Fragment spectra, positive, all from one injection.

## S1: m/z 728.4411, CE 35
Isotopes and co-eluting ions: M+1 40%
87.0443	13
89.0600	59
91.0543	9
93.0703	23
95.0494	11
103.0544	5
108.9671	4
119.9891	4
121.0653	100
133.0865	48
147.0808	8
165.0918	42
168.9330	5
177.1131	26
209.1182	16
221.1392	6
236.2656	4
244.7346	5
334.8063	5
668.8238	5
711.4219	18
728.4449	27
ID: Low-mass fragments fit 103.0544 C8H7+, 95.0494 C6H7O+, 91.0543 C7H7+, 89.0600 C4H9O2+, 87.0443 C4H7O2+. Commonly read as 89.0600 (polyethylene glycol unit), though other structures fit. tR 1.7 min.

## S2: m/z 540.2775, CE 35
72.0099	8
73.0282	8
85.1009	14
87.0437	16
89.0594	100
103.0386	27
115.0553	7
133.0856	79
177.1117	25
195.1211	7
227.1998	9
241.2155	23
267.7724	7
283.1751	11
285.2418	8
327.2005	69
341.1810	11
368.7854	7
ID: Low-mass fragments fit 103.0386 C4H7O3+, 89.0594 C4H9O2+, 87.0437 C4H7O2+, 85.1009 C6H13+, 73.0282 C3H5O2+. Commonly read as 89.0594 (polyethylene glycol unit), though other structures fit. Tentative formulas, best first: C27H42NO10+ (score 0.15, explains 83%). tR 1.7 min.

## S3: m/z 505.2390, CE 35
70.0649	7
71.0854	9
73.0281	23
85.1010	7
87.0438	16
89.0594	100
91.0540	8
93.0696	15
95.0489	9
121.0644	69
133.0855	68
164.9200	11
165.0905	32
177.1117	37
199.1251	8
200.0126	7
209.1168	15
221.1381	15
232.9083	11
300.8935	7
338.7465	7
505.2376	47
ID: Low-mass fragments fit 121.0644 C8H9O+, 95.0489 C6H7O+, 93.0696 C7H9+, 91.0540 C7H7+, 89.0594 C4H9O2+, 87.0438 C4H7O2+, 85.1010 C6H13+, 73.0281 C3H5O2+, 71.0854 C5H11+, 70.0649 C4H8N+. Commonly read as 89.0594 (polyethylene glycol unit), though other structures fit. Tentative formulas, best first: C22H37N2O11+ (score 0.26, explains 83%); C23H41N2O6S2+ (score 0.24, explains 89%). The spectrum may be mixed. tR 1.7 min.

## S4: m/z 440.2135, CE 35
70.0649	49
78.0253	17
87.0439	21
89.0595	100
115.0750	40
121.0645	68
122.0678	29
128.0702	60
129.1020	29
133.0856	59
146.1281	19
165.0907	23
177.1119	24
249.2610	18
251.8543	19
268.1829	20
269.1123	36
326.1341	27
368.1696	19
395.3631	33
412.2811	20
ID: Low-mass fragments fit 165.0907 C10H13O2+, 146.1281 C6H16N3O+, 129.1020 C6H13N2O+, 128.0702 C6H10NO2+, 121.0645 C8H9O+, 115.0750 C6H11O2+, 89.0595 C4H9O2+, 87.0439 C4H7O2+, 70.0649 C4H8N+. Commonly read as 89.0595 (polyethylene glycol unit), 70.0649 (proline immonium), though other structures fit. Tentative formulas, best first: C19H30N5O7+ (score 0.16, explains 80%). tR 1.7 min.

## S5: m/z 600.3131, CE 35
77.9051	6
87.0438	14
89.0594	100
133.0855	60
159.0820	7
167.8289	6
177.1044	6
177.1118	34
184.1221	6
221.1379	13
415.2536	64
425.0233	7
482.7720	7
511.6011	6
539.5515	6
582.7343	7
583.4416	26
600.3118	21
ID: Low-mass fragments fit 89.0594 C4H9O2+, 87.0438 C4H7O2+. Commonly read as 89.0594 (polyethylene glycol unit), though other structures fit. Tentative formulas, best first: C31H47NNaO9+ (score 0.44, explains 60%). tR 1.7 min.

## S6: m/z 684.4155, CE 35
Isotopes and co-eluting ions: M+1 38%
87.0437	9	C4H7O2+
89.0594	54	C4H9O2+
91.0538	9	C7H7+
93.0695	22	C7H9+
95.0489	8	C6H7O+
103.0537	5	C8H7+
105.0611	4
121.0644	100	C8H9O+
133.0855	51
147.0800	8	C10H11O+
158.1645	4
161.0021	5
165.0906	46	C10H13O2+
177.1119	16	C8H17O4+
209.1165	15	C12H17O3+
578.6580	5
579.3339	6	C28H51O12+
667.3891	14	C32H59O14+
684.4138	24	precursor
ID: [M+NH4]+ of C32H58O14; best candidate, uncertain: OCCOCCOCCOCCOCCOCCOCCOCCOCCOCCOCCOCCOCCOc1ccccc1. Estimated probability 0.59. tR 1.7 min.
Candidates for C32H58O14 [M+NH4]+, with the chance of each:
- OCCOCCOCCOCCOCCOCCOCCOCCOCCOCCOCCOCCOCCOc1ccccc1 (0.59)
- other (0.41)

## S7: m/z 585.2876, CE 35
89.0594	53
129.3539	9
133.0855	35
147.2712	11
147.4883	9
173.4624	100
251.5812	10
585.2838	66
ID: Ion formula probably C24H50KO13+. This scan alone may not settle the call. tR 1.7 min.

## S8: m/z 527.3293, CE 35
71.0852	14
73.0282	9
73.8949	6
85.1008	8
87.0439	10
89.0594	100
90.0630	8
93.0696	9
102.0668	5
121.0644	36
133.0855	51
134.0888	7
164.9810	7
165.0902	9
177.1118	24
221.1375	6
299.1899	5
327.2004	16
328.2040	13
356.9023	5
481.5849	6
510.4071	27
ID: Low-mass fragments fit 121.0644 C8H9O+, 93.0696 C7H9+, 89.0594 C4H9O2+, 87.0439 C4H7O2+, 85.1008 C6H13+, 73.0282 C3H5O2+, 71.0852 C5H11+. Commonly read as 89.0594 (polyethylene glycol unit), though other structures fit. The spectrum may be mixed. tR 1.7 min.

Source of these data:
Species: Homo sapiens
Acquired on: Obitrap ID-X Tribrid
Run details: decomposition stage: Skeletonised; time: 219 days post-mortem; method: reversed-phase C18, positive ESI, lipidomics; clinical group: deceased body donor; material: tibial bone
Data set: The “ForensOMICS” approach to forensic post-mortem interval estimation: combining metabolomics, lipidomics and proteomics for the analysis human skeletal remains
